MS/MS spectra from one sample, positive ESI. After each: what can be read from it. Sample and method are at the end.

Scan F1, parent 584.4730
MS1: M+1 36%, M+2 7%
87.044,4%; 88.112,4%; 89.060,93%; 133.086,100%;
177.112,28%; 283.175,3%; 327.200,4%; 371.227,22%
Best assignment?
Tentatively CCCCCCCCCCCCCCOCCOCCOCCOCCOCCOCCOCCOCCO or a related isomer (C30H62O9, [M+NH4]+). Likely class: Organooxygen compounds. (p = 0.60). RT = 1530 s CE 30.
Annotated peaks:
371.227 C16H35O9+
327.200 C14H31O8+
177.112 C8H17O4+
133.086 C6H13O3+
89.060 C4H9O2+
87.044 C4H7O2+
Chance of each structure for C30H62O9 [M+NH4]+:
CCCCCCCCCCCCCCOCCOCCOCCOCCOCCOCCOCCOCCO: 0.60
not listed: 0.40

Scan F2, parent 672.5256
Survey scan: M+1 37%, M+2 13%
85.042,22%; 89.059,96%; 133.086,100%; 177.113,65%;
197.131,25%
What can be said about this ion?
Likely formula C34H70O11 ([M+NH4]+, ion C34H74NO11+). Likely class: Organooxygen compounds. (p = 0.72). RT = 1529 s CE 30.
Annotated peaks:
133.086 C6H13O3+
89.059 C4H9O2+
Chance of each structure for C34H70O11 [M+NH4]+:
CCCCCCCCCCCCCCOCCOCCOCCOCCOCCOCCOCCOCCOCCOCCO: 0.18
CCCCCCCCOCCOCCOCCOCCOCCOCCOCCOCCOCCOCCOCCCCCC: 0.03
not listed: 0.79

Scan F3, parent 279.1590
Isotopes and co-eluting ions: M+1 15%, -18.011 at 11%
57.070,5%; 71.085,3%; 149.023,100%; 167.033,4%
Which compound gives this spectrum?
Tentatively MEHP, CCCCC(CC)COC(=O)c1ccccc1C(=O)O (C16H22O4, [M+H]+). Likely class: Benzene and substituted derivatives. (p = 0.66). RT = 1528 s CE 30.
Annotated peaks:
167.033 C8H7O4+
149.023 C8H5O3+
57.070 C4H9+
Chance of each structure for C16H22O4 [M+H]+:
MEHP, CCCCC(CC)COC(=O)c1ccccc1C(=O)O: 0.66
Octyl hydrogen phthalate, CCCCCCCCOC(=O)c1ccccc1C(=O)O: 0.04
not listed: 0.30

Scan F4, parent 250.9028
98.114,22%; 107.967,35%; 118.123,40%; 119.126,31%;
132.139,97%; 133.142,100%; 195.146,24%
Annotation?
No confident match or formula. The spectrum may be mixed. RT = 1530 s CE 30.

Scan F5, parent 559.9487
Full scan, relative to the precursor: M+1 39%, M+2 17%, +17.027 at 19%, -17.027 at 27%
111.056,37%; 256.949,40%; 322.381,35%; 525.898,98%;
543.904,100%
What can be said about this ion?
Reads as inorganic or metal-containing ion. (p = 0.65). RT = 1530 s CE 30.

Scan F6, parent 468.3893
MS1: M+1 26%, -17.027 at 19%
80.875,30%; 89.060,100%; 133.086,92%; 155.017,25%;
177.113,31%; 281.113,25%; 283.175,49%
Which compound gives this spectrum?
Likely formula C24H50O7 ([M+NH4]+, ion C24H54NO7+). Likely class: Organooxygen compounds. (p = 0.87). RT = 1531 s CE 30.
Annotated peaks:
283.175 C12H27O7+
Chance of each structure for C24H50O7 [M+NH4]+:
Hexaethylene glycol monododecyl ether, CCCCCCCCCCCCOCCOCCOCCOCCOCCOCCO: 0.15
CCCCCCCCCCC(C)OCCOCCOCCOCCOCCOCCO (in silico): 0.05
CCCCCCCC(CCCC)OCCOCCOCCOCCOCCOCCO: 0.04
not listed: 0.76

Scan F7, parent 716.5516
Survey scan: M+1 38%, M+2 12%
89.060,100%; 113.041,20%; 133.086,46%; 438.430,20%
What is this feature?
Likely formula C36H74O12 ([M+NH4]+, ion C36H78NO12+). (p = 0.72). RT = 1527 s CE 30.
Annotated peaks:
133.086 C6H13O3+
89.060 C4H9O2+

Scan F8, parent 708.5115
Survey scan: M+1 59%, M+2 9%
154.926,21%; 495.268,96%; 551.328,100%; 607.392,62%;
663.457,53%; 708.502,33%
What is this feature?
Ion formula probably C49H67NNaO+. A better scan would help confirm this. RT = 1529 s CE 30.

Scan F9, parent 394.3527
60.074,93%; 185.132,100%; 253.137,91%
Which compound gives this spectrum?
Composition C21H48NO5+; not identified further. A better scan would help confirm this. The spectrum may be mixed. RT = 1528 s CE 30.

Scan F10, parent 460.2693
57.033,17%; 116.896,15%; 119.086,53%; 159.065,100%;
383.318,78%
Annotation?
Low-mass fragments fit 119.086 C9H11+, 57.033 C3H5O+. The spectrum may be mixed. RT = 1527 s CE 30.

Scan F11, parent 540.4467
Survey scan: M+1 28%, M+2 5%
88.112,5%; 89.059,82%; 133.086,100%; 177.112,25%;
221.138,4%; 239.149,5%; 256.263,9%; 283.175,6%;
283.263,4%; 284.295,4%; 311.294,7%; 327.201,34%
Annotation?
Tentatively CCCCCCCCCCCCCCOCCOCCOCCOCCOCCOCCOCCO or a related isomer (C28H58O8, [M+NH4]+). Likely class: Organooxygen compounds. (p = 0.59). RT = 1529 s CE 30.
Annotated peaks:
327.201 C14H31O8+
283.175 C12H27O7+
256.263 C16H34NO+
239.149 C10H23O6+
Chance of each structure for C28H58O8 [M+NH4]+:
CCCCCCCCCCCCCCOCCOCCOCCOCCOCCOCCOCCO: 0.59
not listed: 0.41

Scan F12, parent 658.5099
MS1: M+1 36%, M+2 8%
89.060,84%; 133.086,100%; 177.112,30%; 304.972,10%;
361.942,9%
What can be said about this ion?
Likely formula C33H68O11 ([M+NH4]+, ion C33H72NO11+). Likely class: Organooxygen compounds. (p = 0.84). RT = 1529 s CE 30.
Annotated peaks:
177.112 C8H17O4+
133.086 C6H13O3+
89.060 C4H9O2+
Chance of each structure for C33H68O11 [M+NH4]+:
C13-Alcohol-10-ethoxylate, CCCCCCCCCCCCCOCCOCCOCCOCCOCCOCCOCCOCCOCCOCCO: 0.22
not listed: 0.78

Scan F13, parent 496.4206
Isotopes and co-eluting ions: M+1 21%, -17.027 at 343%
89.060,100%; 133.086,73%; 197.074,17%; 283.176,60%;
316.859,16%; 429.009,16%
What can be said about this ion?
Likely formula C26H54O7 ([M+NH4]+, ion C26H58NO7+). A better scan would help confirm this. (p = 0.90). RT = 1529 s CE 30.
Chance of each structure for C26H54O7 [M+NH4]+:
3,6,9,12,15,18-Hexaoxadotriacontan-1-ol, CCCCCCCCCCCCCCOCCOCCOCCOCCOCCOCCO: 0.34
not listed: 0.66

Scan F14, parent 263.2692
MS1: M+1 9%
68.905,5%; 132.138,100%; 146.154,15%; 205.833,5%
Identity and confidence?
Ion formula probably C14H35N2O2+. A better scan would help confirm this. (p = 0.73). RT = 1530 s CE 30.
Annotated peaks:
146.154 C8H20NO+
132.138 C7H18NO+

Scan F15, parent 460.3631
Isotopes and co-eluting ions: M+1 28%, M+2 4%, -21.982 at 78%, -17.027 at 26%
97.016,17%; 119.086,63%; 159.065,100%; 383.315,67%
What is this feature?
Ion formula probably C25H50NO6+. RT = 1528 s CE 30.
Annotated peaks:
383.315 C23H43O4+
159.065 C7H11O4+
119.086 C9H11+

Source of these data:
Organism or sample type: Caenorhabditis elegans
Mass spectrometer: Thermo Orbitrap ID-X Tribrid
Genotype: wild type
Method: positive mode lipidomics, C18
Medium: NGM plates with OP50, 51 mM NaCl
Time: day 1 adult
Material: whole worms (day 1 adults)
Sample: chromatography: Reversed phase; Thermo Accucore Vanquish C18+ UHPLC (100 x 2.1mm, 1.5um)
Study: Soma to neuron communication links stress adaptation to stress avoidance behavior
